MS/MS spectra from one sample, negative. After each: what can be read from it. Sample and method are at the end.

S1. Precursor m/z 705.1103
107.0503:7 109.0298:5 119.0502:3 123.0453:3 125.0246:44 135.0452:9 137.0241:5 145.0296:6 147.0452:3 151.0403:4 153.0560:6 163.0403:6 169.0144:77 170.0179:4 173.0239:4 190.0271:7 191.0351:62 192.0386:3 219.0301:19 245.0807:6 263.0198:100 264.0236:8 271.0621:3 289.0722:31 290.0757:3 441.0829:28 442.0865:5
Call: Tentative composition C34H25O17-. (p = 0.83). Collision energy 27.5.
Assigned peaks: 441.0829 C22H17O10-; 289.0722 C15H13O6-; 263.0198 C12H7O7-; 219.0301 C11H7O5-; 191.0351 C10H7O4-; 169.0144 C7H5O5-; 163.0403 C9H7O3-; 153.0560 C8H9O3-; 145.0296 C9H5O2-; 137.0241 C7H5O3-; 135.0452 C8H7O2-; 125.0246 C6H5O3-; 109.0298 C6H5O2-; 107.0503 C7H7O-

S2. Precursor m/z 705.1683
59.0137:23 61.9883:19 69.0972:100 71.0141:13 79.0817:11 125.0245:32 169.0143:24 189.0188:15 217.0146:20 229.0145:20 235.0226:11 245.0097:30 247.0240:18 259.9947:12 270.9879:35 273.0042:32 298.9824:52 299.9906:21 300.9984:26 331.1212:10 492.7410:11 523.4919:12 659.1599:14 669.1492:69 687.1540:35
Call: Tentative composition C32H33O18-. Collision energy 27.5.

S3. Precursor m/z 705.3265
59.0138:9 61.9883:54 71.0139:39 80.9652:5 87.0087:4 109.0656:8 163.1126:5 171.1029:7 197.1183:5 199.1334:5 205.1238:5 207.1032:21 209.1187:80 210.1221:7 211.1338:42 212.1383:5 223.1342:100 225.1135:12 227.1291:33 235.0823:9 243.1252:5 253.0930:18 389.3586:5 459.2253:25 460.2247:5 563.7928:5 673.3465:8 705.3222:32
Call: Fragments with one fitting formula: 171.1029 C9H15O3-, 163.1126 C11H15O-, 109.0656 C7H9O-, 71.0139 C3H3O2-, 59.0138 C2H3O2-. Formula: undetermined. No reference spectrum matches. Collision energy 27.5.

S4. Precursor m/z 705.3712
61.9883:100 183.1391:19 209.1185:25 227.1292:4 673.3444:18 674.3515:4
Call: Tentative composition C34H57O15-. Much of the strong signal is not assigned to this ion. Collision energy 27.5.

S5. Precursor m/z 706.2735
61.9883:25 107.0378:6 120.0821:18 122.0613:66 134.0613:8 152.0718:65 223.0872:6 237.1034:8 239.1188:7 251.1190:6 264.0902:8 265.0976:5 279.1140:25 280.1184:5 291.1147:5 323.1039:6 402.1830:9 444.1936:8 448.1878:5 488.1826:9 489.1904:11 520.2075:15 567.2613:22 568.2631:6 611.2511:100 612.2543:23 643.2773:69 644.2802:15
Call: Fragments with one fitting formula: 152.0718 C8H10NO2-, 122.0613 C7H8NO-, 120.0821 C8H10N-. Formula: undetermined. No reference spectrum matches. Collision energy 27.5.

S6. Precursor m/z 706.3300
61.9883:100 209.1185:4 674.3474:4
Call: Formula candidates: C35H53N3O8PS- 0.10. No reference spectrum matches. Collision energy 27.5.

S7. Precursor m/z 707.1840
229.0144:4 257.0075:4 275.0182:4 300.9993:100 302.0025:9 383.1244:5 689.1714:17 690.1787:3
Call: Tentative composition C32H35O18-. (p = 0.83). Collision energy 27.5.
Assigned peaks: 689.1714 C32H33O17- (loss of H2O)

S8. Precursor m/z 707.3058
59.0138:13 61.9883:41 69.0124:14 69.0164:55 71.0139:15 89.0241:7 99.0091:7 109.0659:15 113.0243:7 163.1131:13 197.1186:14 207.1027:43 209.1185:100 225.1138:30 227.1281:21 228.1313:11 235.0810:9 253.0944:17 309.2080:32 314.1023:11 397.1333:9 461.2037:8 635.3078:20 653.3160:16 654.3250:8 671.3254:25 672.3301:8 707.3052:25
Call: Fragments with one fitting formula: 163.1131 C11H15O-, 113.0243 C5H5O3-, 109.0659 C7H9O-, 99.0091 C4H3O3-, 89.0241 C3H5O3-, 71.0139 C3H3O2-, 59.0138 C2H3O2-. Formula: undetermined. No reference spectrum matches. Collision energy 27.5.

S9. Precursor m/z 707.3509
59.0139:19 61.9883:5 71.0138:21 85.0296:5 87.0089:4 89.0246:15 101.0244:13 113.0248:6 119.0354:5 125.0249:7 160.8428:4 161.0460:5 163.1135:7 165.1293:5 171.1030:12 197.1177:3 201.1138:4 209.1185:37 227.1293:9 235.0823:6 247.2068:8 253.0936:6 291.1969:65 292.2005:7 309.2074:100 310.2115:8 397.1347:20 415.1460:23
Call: Tentative composition C33H55O16-. (p = 0.68). Collision energy 27.5.
Assigned peaks: 415.1460 C15H27O13-; 397.1347 C15H25O12-; 309.2074 C18H29O4-; 291.1969 C18H27O3-; 253.0936 C9H17O8-; 247.2068 C17H27O-; 235.0823 C9H15O7-; 227.1293 C12H19O4-; 209.1185 C12H17O3-; 201.1138 C10H17O4-; 171.1030 C9H15O3-; 165.1293 C11H17O-; 163.1135 C11H15O-; 161.0460 C6H9O5-; 125.0249 C6H5O3-; 119.0354 C4H7O4-; 113.0248 C5H5O3-; 101.0244 C4H5O3-; 89.0246 C3H5O3-; 87.0089 C3H3O3-; 85.0296 C4H5O2-; 71.0138 C3H3O2-; 59.0139 C2H3O2-

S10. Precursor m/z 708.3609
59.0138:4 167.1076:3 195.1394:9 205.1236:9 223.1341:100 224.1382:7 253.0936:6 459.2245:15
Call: Formula candidates: C36H54NO13- 0.82. Assuming C36H54NO13-: fragment formulas: 459.2245 C22H35O10-, 253.0936 C9H17O8-, 223.1341 C13H19O3-, 205.1236 C13H17O2-, 195.1394 C12H19O2-. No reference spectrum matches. Collision energy 27.5.

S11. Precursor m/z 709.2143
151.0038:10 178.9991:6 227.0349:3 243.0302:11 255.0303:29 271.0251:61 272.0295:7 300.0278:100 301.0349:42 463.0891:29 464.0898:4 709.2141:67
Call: Tentative composition C36H37O15-. Likely class: Flavonoids. (p = 0.84). Collision energy 27.5.
Assigned peaks: 709.2141 C36H37O15- (precursor); 463.0891 C21H19O12-; 301.0349 C15H9O7-; 300.0278 C15H8O7-•; 243.0302 C13H7O5-

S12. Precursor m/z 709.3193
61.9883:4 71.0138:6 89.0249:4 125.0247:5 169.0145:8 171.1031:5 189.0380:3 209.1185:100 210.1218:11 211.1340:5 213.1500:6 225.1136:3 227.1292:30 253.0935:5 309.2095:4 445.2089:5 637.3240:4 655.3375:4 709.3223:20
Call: A weak lead: MGDG 24:4;O4, C33H54O14, [M+Cl]-. (p = 0.56). Collision energy 27.5.
Assigned peaks: 709.3223 C33H54ClO14- (precursor); 637.3240 C33H49O12- (loss of H5ClO2); 445.2089 C21H33O10-; 253.0935 C9H17O8-; 227.1292 C12H19O4-; 213.1500 C12H21O3-; 211.1340 C12H19O3-; 209.1185 C12H17O3-; 171.1031 C9H15O3-; 169.0145 C7H5O5-; 125.0247 C6H5O3-; 71.0138 C3H3O2-

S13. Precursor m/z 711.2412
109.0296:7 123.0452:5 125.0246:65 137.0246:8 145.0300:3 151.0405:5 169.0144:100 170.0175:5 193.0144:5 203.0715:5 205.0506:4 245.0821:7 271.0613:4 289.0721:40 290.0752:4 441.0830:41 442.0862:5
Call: Fragments with one fitting formula: 125.0246 C6H5O3-, 109.0296 C6H5O2-. Formula candidates: C35H39N2O14- 0.39. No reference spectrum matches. Collision energy 27.5.

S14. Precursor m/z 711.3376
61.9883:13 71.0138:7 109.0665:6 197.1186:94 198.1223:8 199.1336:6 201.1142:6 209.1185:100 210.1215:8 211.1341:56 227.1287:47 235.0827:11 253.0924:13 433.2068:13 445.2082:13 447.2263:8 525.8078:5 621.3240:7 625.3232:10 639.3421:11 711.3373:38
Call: Fragments with one fitting formula: 109.0665 C7H9O-, 71.0138 C3H3O2-. Formula: undetermined. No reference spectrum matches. Collision energy 27.5.

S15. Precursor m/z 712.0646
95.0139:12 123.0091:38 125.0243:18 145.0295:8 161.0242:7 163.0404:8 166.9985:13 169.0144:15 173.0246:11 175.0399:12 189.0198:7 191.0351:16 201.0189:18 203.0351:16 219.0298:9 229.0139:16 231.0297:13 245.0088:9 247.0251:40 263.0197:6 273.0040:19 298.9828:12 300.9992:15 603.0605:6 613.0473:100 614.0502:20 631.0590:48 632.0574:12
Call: Fragments with one fitting formula: 125.0243 C6H5O3-, 95.0139 C5H3O2-. Formula: undetermined. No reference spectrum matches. Collision energy 27.5.

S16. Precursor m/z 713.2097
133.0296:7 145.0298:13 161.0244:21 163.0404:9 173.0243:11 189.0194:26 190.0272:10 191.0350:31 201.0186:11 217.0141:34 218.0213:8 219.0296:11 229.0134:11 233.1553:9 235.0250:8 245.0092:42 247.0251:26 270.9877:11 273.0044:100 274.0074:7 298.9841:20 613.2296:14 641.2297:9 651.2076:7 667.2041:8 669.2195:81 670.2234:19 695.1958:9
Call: Tentative composition C35H37O16-. (p = 0.63). Collision energy 27.5.
Assigned peaks: 669.2195 C34H37O14- (loss of CO2); 667.2041 C34H35O14- (loss of CH2O2); 651.2076 C34H35O13- (loss of CH2O3); 613.2296 C32H37O12- (loss of C3O4); 247.0251 C12H7O6-; 235.0250 C11H7O6-; 233.1553 C15H21O2-; 219.0296 C11H7O5-; 191.0350 C10H7O4-; 190.0272 C10H6O4-•; 163.0404 C9H7O3-; 161.0244 C9H5O3-; 145.0298 C9H5O2-; 133.0296 C8H5O2-

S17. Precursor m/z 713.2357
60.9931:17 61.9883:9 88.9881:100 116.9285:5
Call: Formula candidates: C38H37N2O12- 0.44. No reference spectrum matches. Collision energy 27.5.

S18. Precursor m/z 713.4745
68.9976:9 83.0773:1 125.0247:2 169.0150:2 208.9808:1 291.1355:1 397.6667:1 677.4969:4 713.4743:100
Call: Mass differences fit HCl to 677.4969. Fragments with one fitting formula: 125.0247 C6H5O3-. Formula: undetermined. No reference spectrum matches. Collision energy 27.5.

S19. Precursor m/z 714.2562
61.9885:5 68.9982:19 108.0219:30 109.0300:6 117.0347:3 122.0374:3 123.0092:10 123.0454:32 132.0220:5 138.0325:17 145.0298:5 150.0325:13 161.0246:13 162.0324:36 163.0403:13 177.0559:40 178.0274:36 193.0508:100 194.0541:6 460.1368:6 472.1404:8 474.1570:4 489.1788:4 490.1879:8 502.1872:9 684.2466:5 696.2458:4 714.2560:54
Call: Formula candidates: C39H40NO12- 0.85. The first would be C39H41NO12 as [M-H]-. Assuming C39H40NO12-: assigned ions: 684.2466 C38H38NO11-, 502.1872 C29H28NO7-, 490.1879 C28H28NO7-, 489.1788 C25H29O10-, 474.1570 C27H24NO7-, 472.1404 C27H22NO7-, 193.0508 C10H9O4-, 177.0559 C10H9O3-, 163.0403 C9H7O3-, 161.0246 C9H5O3-, 145.0298 C9H5O2-, 123.0454 C7H7O2-, 109.0300 C6H5O2-, 68.9982 C3HO2-. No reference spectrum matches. Collision energy 27.5.

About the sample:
Organism listed for the study: Persicaria chinensis
Instrument: Q Exactive
Data set: Reference metabolome of Persicaria chinensis, several tissues, redundant spectra removed
